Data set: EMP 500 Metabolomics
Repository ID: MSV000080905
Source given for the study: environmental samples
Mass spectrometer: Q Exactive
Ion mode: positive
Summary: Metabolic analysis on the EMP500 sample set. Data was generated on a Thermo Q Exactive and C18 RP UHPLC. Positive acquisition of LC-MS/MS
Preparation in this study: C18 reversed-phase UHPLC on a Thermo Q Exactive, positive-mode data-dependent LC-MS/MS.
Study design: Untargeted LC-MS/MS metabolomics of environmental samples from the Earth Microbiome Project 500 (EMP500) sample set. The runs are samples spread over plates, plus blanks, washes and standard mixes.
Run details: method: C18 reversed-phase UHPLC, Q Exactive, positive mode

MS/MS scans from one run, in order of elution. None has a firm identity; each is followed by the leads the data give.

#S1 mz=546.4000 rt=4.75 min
strong (>30%): 89.060 133.086 71.086 [C5H11+] 121.065 [C8H9O+]
medium (5-30%): 291.232 [C19H31O2+] 85.101 [C6H13+] 165.091 [C10H13O2+] 247.206 [C17H27O+] 177.112 57.070 [C4H9+] 403.233 [C20H35O8+] 87.044 [C4H7O2+] 209.117 [C12H17O3+] 529.373 [C29H53O8+ (NH3 lost)] 147.081 [C10H11O+] 335.258
weak (<5%): 93.070 [C7H9+] 447.346 163.112 149.096 191.107 292.235
-> Tentatively CCCCCCCCCc1ccc(OCCOCCOCCOCCOCCOCCOCCO)cc1 or a related isomer (C29H52O8, [M+NH4]+). Likely class: Benzene and substituted derivatives. (p = 0.52).
Chance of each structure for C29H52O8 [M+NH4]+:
- 22% CCCCCCCCCc1ccc(OCCOCCOCCOCCOCCOCCOCCO)cc1
- 18% CCCCCCC(C)(C)c1ccc(OCCOCCOCCOCCOCCOCCOCCO)cc1
- 60% not listed

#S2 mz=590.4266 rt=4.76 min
strong (>30%): 89.060 133.086 71.086 [C5H11+] 291.232 [C19H31O2+]
medium (5-30%): 121.065 [C8H9O+] 247.206 [C17H27O+] 85.101 [C6H13+] 177.112 165.091 [C10H13O2+] 57.070 [C4H9+] 87.044 [C4H7O2+] 147.081 [C10H11O+] 573.403 [C31H57O9+ (NH3 lost)] 209.118 [C12H17O3+] 149.096 [C10H13O+] 447.259 [C22H39O9+]
weak (<5%): 335.260 447.347 [C28H47O4+] 131.071 [C6H11O3+] 135.081 [C9H11O+] 163.112 93.070
-> Tentatively CCCCCCCCCc1ccc(OCCOCCOCCOCCOCCOCCOCCOCCO)cc1 or a related isomer (C31H56O9, [M+NH4]+). Likely class: Phenol ethers. (p = 0.52).
Chance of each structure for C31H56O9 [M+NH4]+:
- 30% CCCCCCCCCc1ccc(OCCOCCOCCOCCOCCOCCOCCOCCO)cc1
- 20% CCCCCCC(C)(C)c1ccc(OCCOCCOCCOCCOCCOCCOCCOCCO)cc1
- 50% not listed

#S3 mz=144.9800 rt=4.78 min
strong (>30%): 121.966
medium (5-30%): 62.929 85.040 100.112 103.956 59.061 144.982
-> Not annotated.

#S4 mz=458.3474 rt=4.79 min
strong (>30%): 89.060 315.180 [C16H27O6+] 121.065 [C8H9O+] 133.086 165.091 [C10H13O2+] 71.086 [C5H11+]
medium (5-30%): 85.101 [C6H13+] 209.117 [C12H17O3+] 57.070 [C4H9+] 291.231 441.321 [C25H45O6+ (NH3 lost)] 247.206 [C17H27O+] 177.112 147.081 [C10H11O+] 316.183 93.070 [C7H9+] 227.128 [C12H19O4+]
weak (<5%): 87.044 [C4H7O2+] 149.096 [C10H13O+] 271.155 447.348 335.259 107.071 442.325 119.086
-> Tentatively CCCCCCCCCc1ccc(OCCOCCOCCOCCOCCO)cc1 or a related isomer (C25H44O6, [M+NH4]+). Likely class: Benzene and substituted derivatives. (p = 0.51).
Chance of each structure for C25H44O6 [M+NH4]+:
- 28% CCCCCCC(C)(C)c1ccc(OCCOCCOCCOCCOCCO)cc1
- 14% CCCCCCCCCc1ccc(OCCOCCOCCOCCOCCO)cc1
- 58% not listed

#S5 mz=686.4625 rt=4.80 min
strong (>30%): 67.055 [C5H7+] 299.200 [C20H27O2+] 117.070 [C9H9+] 93.070 [C7H9+] 91.054 [C7H7+] 119.086 [C9H11+] 145.101 [C11H13+] 79.054 [C6H7+] 189.127 [C13H17O+] 105.070 [C8H9+] 131.086 [C10H11+] 81.070 [C6H9+] 133.101 [C10H13+] 129.070 [C10H9+] 171.117 [C13H15+] 109.101 [C8H13+] 95.085 [C7H11+] 161.096 [C11H13O+] 143.086 [C11H11+] 107.086 [C8H11+] 147.080 [C10H11O+] 147.117 [C11H15+] 157.101 [C12H13+] 197.133 [C15H17+] 159.117 [C12H15+] 183.117 [C14H15+] 215.143 [C15H19O+] 281.189 [C20H25O+] 137.096 [C9H13O+] 317.211 [C20H29O3+] 169.101 [C13H13+] 95.049 [C6H7O+] 149.096 [C10H13O+] 185.133 [C14H17+]
medium (5-30%): 121.101 [C9H13+] 155.085 [C12H11+]
-> Tentative composition C40H64NO8+. (p = 0.82)

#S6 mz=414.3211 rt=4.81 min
strong (>30%): 271.154 [C14H23O5+] 121.065 [C8H9O+] 89.060 165.091 [C10H13O2+] 71.086 [C5H11+]
medium (5-30%): 133.086 85.101 [C6H13+] 57.070 [C4H9+] 209.117 [C12H17O3+] 397.295 [C23H41O5+ (NH3 lost)] 177.113 93.070 [C7H9+] 147.081 [C10H11O+] 291.232 183.102 [C10H15O3+] 272.157 247.205
weak (<5%): 80.948 119.086
-> Ion C23H44NO5+, likely [M+NH4]+ of C23H40O5; structure open. (p = 0.98).
Chance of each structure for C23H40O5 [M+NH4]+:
- 30% CCCCCCC(C)(C)c1ccc(OCCOCCOCCOCCO)cc1
- 70% not listed

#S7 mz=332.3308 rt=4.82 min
strong (>30%): 332.331 [precursor] 91.054 [C7H7+]
medium (5-30%): 240.269 [C16H34N+ (C7H8 lost)] 58.066 [C3H8N+]
weak (<5%): 95.086 [C7H11+] 119.086 [C9H11+] 241.272 105.070 [C8H9+] 81.070 [C6H9+] 92.058 93.070 314.105 145.101
-> Likely Benzyl-dimethyl-tetradecylammonium, CCCCCCCCCCCCCC[N+](C)(C)Cc1ccccc1 or a close isomer (C23H42N, [M]+). Likely class: Benzene and substituted derivatives. (p = 0.84).
Chance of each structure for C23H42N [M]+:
- 84% Benzyl-dimethyl-tetradecylammonium, CCCCCCCCCCCCCC[N+](C)(C)Cc1ccccc1
- 16% not listed

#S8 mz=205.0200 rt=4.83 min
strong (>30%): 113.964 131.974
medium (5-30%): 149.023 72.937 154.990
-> Reads as inorganic or metal-containing ion. (p = 0.80)

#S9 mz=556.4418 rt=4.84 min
strong (>30%): 89.060 [C4H9O2+] 133.086 [C6H13O3+] 371.229 [C16H35O9+]
medium (5-30%): 177.112 [C8H17O4+] 80.948 225.042
weak (<5%): 327.201 [C14H31O8+] 499.213 223.066 318.912 57.070 380.089
-> Likely Octaethylene glycol monododecyl ether, CCCCCCCCCCCCOCCOCCOCCOCCOCCOCCOCCOCCO or a close isomer (C28H58O9, [M+NH4]+). Likely class: Organooxygen compounds. (p = 0.74).
Chance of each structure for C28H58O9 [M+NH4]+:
- 74% Octaethylene glycol monododecyl ether, CCCCCCCCCCCCOCCOCCOCCOCCOCCOCCOCCOCCO
- 26% not listed

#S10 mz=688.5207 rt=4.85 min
strong (>30%): 89.060 [C4H9O2+] 133.086 [C6H13O3+]
medium (5-30%): 57.070 [C4H9+] 177.112 [C8H17O4+] 71.086 [C5H11+] 85.101 [C6H13+] 117.091 [C6H13O2+]
weak (<5%): 87.044 [C4H7O2+] 73.065 [C4H9O+] 257.247
-> Tentatively CCCCCCCCCCCCOCCOCCOCCOCCOCCOCCOCCOCCOCCOCCOCCO or a related isomer (C34H70O12, [M+NH4]+). Likely class: Organooxygen compounds. (p = 0.57).
Chance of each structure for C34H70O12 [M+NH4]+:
- 57% CCCCCCCCCCCCOCCOCCOCCOCCOCCOCCOCCOCCOCCOCCOCCO
- 43% not listed

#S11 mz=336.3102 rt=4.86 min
strong (>30%): 151.097 [C6H15O4+] 89.060
medium (5-30%): 133.086 107.070 [C4H11O3+]
-> Likely Triethylene Glycol Monododecyl Ether, CCCCCCCCCCCCOCCOCCOCCO or a close isomer (C18H38O4, [M+NH4]+). Likely class: Organooxygen compounds. (p = 0.78).
Chance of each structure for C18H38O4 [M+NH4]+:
- 78% Triethylene Glycol Monododecyl Ether, CCCCCCCCCCCCOCCOCCOCCO
- 5% 2-[2-(2-dodecan-2-yloxyethoxy)ethoxy]ethanol, CCCCCCCCCCC(C)OCCOCCOCCO
- 4% 2-[2-(2-dodecan-3-yloxyethoxy)ethoxy]ethanol, CCCCCCCCCC(CC)OCCOCCOCCO
- 13% not listed

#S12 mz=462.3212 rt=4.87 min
strong (>30%): 233.190 [C16H25O+] 301.179 [C19H25O3+] 357.243 [C23H33O3+]
medium (5-30%): 234.194 302.183 89.060 177.128 [C12H17O+] 358.246
weak (<5%): 80.948
-> Tentative composition C27H44NO5+. (p = 0.61)

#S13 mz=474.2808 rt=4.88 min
strong (>30%): 123.117 [C9H15+] 84.044 [C4H6NO+] 59.050 [C3H7O+] 125.096 [C8H13O+] 56.050 [C3H6N+] 122.109 86.060 [C4H8NO+]
medium (5-30%): 170.118 [C9H16NO2+] 55.055 [C4H7+] 107.086 [C8H11+] 83.049 [C5H7O+] 152.107 [C9H14NO+] 87.044 [C4H7O2+] 56.063 140.120 83.086 [C6H11+] 81.070 [C6H9+] 112.088 57.034 [C3H5O+] 117.091 [C6H13O2+] 447.347 139.112 [C9H15O+] 85.065 [C5H9O+] 115.076 [C6H11O2+] 99.081 [C6H11O+] 199.109 [C9H15N2O3+] 97.102 [C7H13+] 124.076 [C7H10NO+]
weak (<5%): 110.060 [C6H8NO+] 57.071 [C4H9+] 82.078 108.086 67.055 [C5H7+] 95.086 69.070 96.045
-> Ion C22H40N3O8+, likely [M+NH4]+ of C22H36N2O8; structure open. Another ion of the same compound would help confirm this. (p = 0.76)

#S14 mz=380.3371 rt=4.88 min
strong (>30%): 195.123 [C8H19O5+] 89.060 133.086
medium (5-30%): 107.070 [C4H11O3+] 80.948 151.097 [C6H15O4+] 177.112
weak (<5%): 196.126 57.070
-> Tentatively 3,6,9,12-Tetraoxatetracosan-1-ol, CCCCCCCCCCCCOCCOCCOCCOCCO or a related isomer (C20H42O5, [M+NH4]+). Likely class: Organooxygen compounds. (p = 0.69).
Chance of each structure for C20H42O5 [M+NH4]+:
- 69% 3,6,9,12-Tetraoxatetracosan-1-ol, CCCCCCCCCCCCOCCOCCOCCOCCO
- 9% 2-[2-[2-(2-dodecan-2-yloxyethoxy)ethoxy]ethoxy]ethanol, CCCCCCCCCCC(C)OCCOCCOCCOCCO
- 6% 2-[2-[2-(2-dodecan-3-yloxyethoxy)ethoxy]ethoxy]ethanol, CCCCCCCCCC(CC)OCCOCCOCCOCCO
- 16% not listed

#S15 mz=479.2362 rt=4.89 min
strong (>30%): 59.061 [C2H7N2+]
medium (5-30%): 310.126 [C13H21NNaO6+] 432.238 263.126 141.016 [C4H6NaO4+] 479.237 [precursor] 123.117 [C9H15+] 80.948 372.447 151.177 267.280 204.086 [C8H14NO5+] 95.086 [C7H11+] 92.065
-> Ion C22H36N2NaO8+, likely [M+Na]+ of C22H36N2O8; structure open. A better scan would help confirm this. (p = 0.84)

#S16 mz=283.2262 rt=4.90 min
strong (>30%): 155.107 [C9H15O2+] 113.096 [C7H13O+] 85.101 [C6H13+] 251.200 [C16H27O2+ (CH4O lost)] 95.086 [C7H11+] 81.070 [C6H9+] 141.127 [C9H17O+]
medium (5-30%): 141.091 [C8H13O2+] 121.101 [C9H13+] 109.101 [C8H13+] 223.206 [C15H27O+ (C2H4O2 lost)] 67.055 [C5H7+] 57.070 [C4H9+] 99.080 [C6H11O+] 123.117 [C9H15+] 69.070 [C5H9+] 71.086 [C5H11+] 135.117 [C10H15+] 93.070 [C7H9+] 83.086 [C6H11+] 139.112 [C9H15O+] 97.101 [C7H13+] 125.096 [C8H13O+] 233.190 [C16H25O+ (CH6O2 lost)] 55.055 [C4H7+] 107.086 [C8H11+] 57.034 [C3H5O+] 153.127 [C10H17O+] 242.248 79.054 [C6H7+] 149.133 [C11H17+] 123.080 [C8H11O+] 137.133 [C10H17+] 205.195 [C15H25+ (C2H6O3 lost)] 252.203
weak (<5%): 119.086 [C9H11+]
-> A weak lead: FA 16:2;O methyl ester, C17H30O3, [M+H]+. (p = 0.60)
